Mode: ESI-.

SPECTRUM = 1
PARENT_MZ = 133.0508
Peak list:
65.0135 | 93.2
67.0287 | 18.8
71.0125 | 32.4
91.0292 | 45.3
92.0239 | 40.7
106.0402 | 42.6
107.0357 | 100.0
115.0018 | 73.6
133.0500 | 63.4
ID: Losses from the precursor: HCN to 106.0402. C6H5N4-; most likely C6H6N4 as [M-H]-. No structure assigned.
Chance of each structure for C6H6N4 [M-H]-: 1H-imidazo[4,5-b]pyridin-7-amine, Nc1ccnc2nc[nH]c12: 0.04 | 2-(1H-imidazol-2-yl)-1H-imidazole, c1c[nH]c(-c2ncc[nH]2)n1: 0.04 | 6-Methylpurine, Cc1ncnc2nc[nH]c12: 0.04 | not listed: 0.88

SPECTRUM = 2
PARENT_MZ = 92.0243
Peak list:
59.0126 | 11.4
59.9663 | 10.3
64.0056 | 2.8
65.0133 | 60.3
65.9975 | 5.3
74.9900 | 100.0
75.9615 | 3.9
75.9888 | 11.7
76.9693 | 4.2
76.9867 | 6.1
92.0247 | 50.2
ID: Losses from the precursor: HCN to 65.0133. C4H2N3-; most likely C4H3N3 as [M-H]-. No structure assigned. Some main peaks are unassigned, so the spectrum may be mixed.

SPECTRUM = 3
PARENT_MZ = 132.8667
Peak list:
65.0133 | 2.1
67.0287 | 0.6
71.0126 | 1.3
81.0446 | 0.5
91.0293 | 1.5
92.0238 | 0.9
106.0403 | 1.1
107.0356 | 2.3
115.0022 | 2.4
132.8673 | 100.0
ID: No confident match or formula.

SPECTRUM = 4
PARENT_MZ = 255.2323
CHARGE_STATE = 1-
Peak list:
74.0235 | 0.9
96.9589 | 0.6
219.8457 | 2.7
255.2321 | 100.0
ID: Ion formula probably C16H31O2-.

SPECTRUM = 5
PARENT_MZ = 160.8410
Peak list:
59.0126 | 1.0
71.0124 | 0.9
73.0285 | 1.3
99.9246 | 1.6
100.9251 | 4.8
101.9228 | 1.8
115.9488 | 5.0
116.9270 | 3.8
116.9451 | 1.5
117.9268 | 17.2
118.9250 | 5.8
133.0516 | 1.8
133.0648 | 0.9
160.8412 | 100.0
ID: Not annotated.

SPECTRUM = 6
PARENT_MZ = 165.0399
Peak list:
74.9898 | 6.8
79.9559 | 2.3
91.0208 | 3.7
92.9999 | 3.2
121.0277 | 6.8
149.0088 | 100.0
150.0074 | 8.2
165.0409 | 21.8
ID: Formula candidates: C6H13OS2- (score 0.51, explains 54%); C6H5N4O2- (score 0.11, explains 51%). The first would be C6H14OS2 as [M-H]-.

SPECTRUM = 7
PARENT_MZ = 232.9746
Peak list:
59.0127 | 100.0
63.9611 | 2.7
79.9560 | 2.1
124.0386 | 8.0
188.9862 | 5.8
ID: C9H7Cl2O3-; most likely C9H8Cl2O3 as [M-H]-. No structure assigned. A better scan would help confirm this.

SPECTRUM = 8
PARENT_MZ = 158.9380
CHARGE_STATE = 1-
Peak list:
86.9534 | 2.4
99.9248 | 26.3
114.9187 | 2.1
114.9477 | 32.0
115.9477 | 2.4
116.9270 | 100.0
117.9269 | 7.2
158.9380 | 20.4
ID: Likely inorganic or metal-containing ion.

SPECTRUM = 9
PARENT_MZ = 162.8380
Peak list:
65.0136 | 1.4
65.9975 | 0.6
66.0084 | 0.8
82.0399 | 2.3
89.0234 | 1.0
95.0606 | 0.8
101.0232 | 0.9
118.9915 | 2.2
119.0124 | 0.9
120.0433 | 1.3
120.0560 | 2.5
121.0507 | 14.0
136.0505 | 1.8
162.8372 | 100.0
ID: Unknown.

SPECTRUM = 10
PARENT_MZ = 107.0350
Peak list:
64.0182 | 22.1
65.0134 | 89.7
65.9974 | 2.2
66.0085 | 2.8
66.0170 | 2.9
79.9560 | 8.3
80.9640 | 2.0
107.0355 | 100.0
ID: Ion formula probably C4H3N4-. May be an in-source fragment.

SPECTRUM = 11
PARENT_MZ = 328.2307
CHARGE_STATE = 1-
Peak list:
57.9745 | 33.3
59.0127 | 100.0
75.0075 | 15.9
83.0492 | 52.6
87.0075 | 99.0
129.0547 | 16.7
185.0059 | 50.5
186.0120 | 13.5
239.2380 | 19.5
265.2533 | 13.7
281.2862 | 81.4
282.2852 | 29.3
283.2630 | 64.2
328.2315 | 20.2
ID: Ion formula probably C18H34NO2S-.

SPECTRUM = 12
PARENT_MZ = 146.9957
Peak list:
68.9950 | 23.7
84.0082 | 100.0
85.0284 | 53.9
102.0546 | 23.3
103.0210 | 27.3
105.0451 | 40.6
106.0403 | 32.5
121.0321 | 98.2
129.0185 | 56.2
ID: Low-mass fragments fit 84.0082 C3H2NO2-.

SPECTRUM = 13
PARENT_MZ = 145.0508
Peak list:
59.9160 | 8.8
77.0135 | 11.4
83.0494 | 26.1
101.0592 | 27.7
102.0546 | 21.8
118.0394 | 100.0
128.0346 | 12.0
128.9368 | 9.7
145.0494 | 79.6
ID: Losses from the precursor: HCN to 118.0394. The ion is C7H5N4-. A better scan would help confirm this.

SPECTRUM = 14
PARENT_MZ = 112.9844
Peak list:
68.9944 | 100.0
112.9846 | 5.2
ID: Losses from the precursor: CO2 to 68.9944. Likely Trifluoroacetic acid, O=C(O)C(F)(F)F (C2HF3O2, [M-H]-). Class: Carboxylic acids and derivatives. A better scan would help confirm this.
Chance of each structure for C2HF3O2 [M-H]-: Trifluoroacetic acid, O=C(O)C(F)(F)F: 0.76 | not listed: 0.24

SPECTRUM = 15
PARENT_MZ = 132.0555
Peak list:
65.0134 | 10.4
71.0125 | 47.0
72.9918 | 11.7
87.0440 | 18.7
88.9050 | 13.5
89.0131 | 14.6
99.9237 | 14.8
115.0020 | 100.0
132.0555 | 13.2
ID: The ion is C7H6N3-. A better scan would help confirm this. Some main peaks are unassigned, so the spectrum may be mixed.

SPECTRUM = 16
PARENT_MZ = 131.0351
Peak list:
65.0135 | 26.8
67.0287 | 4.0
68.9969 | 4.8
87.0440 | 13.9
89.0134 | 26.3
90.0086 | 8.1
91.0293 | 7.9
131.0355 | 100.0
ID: Possibly a dimer of the ion at 65.0135. Losses from the precursor: CO2 to 87.0440. Low-mass fragments fit 87.0440 C4H7O2-, 67.0287 C3H3N2-.

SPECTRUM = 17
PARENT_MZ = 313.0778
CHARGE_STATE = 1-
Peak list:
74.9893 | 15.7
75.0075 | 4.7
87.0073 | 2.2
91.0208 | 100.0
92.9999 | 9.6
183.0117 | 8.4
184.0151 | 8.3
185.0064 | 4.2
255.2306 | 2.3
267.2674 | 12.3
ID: Formula candidates: C12H17N4O2S2- (score 0.09, explains 70%).

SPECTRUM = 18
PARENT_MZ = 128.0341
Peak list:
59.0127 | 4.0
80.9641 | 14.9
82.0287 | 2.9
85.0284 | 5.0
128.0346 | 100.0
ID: Losses from the precursor: HNCO to 85.0284, CH2O2 to 82.0287. The ion is C5H6NO3-.

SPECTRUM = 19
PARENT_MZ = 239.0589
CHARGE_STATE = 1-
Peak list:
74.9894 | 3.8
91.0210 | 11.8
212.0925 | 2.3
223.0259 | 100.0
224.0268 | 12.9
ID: Formula candidates: C9H11N4O2S- (score 0.74, explains 74%); C8H15O6S- (score 0.14, explains 62%). The first would be C9H12N4O2S as [M-H]-.

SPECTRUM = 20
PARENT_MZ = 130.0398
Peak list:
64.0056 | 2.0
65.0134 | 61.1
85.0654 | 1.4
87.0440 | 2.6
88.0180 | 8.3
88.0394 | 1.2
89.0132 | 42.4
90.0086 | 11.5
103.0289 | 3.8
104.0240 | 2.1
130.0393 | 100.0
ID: Ion formula probably C7H4N3-.

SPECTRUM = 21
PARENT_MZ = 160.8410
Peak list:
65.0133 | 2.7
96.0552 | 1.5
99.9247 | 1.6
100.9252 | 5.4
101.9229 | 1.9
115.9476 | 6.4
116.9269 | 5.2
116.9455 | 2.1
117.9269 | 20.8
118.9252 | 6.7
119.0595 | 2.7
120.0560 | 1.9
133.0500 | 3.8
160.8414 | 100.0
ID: Unknown.

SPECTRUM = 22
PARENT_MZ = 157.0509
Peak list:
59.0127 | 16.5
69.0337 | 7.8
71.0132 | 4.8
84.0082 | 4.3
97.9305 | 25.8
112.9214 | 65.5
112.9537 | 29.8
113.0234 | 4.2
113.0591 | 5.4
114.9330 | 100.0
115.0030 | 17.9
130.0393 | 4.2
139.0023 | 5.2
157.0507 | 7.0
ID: Losses from the precursor: C3H6 to 115.0030. Low-mass fragments fit 115.0030 C4H3O4-, 59.0127 C2H3O2-.

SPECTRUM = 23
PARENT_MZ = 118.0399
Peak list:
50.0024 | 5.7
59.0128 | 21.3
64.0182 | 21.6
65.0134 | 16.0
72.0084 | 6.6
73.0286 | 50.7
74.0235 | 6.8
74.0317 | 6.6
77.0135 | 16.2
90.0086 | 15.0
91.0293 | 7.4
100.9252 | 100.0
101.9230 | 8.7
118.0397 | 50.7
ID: Losses from the precursor: C2H4 to 90.0086. C6H4N3-; most likely C6H5N3 as [M-H]-. No structure assigned.

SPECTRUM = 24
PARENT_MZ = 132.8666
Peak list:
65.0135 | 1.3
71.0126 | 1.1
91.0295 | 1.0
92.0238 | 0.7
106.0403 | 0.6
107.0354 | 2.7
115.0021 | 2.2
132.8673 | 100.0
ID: No annotation.

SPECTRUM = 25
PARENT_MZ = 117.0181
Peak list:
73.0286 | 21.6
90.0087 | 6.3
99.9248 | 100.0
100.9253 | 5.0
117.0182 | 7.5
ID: Losses from the precursor: CO2 to 73.0286. The ion is C4H5O4-.

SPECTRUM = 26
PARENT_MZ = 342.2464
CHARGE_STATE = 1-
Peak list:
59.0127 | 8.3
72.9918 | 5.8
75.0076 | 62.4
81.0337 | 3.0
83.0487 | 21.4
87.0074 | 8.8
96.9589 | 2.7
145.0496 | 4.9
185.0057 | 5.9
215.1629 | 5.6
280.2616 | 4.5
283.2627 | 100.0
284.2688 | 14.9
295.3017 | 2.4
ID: Low-mass fragments fit 87.0074 C3H3O3-, 75.0076 C2H3O3-, 59.0127 C2H3O2-.

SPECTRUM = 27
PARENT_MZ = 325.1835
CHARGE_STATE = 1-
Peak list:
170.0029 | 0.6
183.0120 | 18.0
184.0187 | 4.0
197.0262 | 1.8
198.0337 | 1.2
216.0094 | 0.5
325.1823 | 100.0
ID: The ion is C18H29O3S-.

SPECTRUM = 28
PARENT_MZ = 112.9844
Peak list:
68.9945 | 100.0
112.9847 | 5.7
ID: Losses from the precursor: CO2 to 68.9945. Likely Trifluoroacetic acid, O=C(O)C(F)(F)F (C2HF3O2, [M-H]-). Class: Carboxylic acids and derivatives. A better scan would help confirm this.
Chance of each structure for C2HF3O2 [M-H]-: Trifluoroacetic acid, O=C(O)C(F)(F)F: 0.72 | not listed: 0.28

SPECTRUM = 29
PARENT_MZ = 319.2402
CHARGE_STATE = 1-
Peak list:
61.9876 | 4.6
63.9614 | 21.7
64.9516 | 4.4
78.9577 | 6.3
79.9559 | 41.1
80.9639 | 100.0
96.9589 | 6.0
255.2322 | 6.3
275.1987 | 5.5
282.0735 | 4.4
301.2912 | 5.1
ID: Ion formula probably C18H36ClO2-. This ion alone may not settle the call. Some main peaks are unassigned, so the spectrum may be mixed.

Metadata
Organism listed for the study: Rattus norvegicus
Instrument: Thermo Q Exactive HF-X Orbitrap
Preparation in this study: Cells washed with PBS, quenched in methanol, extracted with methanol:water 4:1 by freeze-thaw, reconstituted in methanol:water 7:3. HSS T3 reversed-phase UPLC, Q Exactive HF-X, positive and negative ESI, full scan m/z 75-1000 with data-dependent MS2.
Sample: method: negative ion mode, reversed phase HSS T3; chromatography: Reversed phase; ACQUITY UPLC HSS T3 (100 x 2.1mm,1.8um); material: Rat H9C2 cell line
Dataset: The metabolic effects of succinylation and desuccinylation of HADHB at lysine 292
